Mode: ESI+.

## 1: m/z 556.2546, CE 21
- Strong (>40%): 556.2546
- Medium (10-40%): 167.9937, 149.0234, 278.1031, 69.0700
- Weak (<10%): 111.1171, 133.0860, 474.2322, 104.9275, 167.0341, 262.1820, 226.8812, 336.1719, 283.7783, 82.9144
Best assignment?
No confident formula. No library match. Retention time: 27.7 min.

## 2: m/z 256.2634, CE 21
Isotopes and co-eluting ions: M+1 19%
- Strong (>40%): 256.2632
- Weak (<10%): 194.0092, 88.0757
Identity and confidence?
Ion formula C16H34NO+; adduct and structure open. A better scan would help confirm this. Retention time: 27.7 min.

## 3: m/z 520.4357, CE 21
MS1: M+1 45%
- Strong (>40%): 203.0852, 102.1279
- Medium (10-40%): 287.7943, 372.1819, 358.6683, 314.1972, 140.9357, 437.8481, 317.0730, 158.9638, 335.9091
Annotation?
Tentative formulas, best first: C32H58NO4+ 0.51. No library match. Retention time: 27.7 min.

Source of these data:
Sample origin: Homo sapiens; human cytomegalovirus
Acquired on: Thermo Orbitrap Exploris 240
Preparation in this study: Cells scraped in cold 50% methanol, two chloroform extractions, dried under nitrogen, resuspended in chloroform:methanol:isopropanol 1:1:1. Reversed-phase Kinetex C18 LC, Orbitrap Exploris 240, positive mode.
Method: positive mode, reversed phase C18
Strain: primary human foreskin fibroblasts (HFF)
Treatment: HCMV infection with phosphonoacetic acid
Material: cultured primary fibroblast cells
Time: 72 hours post infection
Dose: 100 ug/mL
Title: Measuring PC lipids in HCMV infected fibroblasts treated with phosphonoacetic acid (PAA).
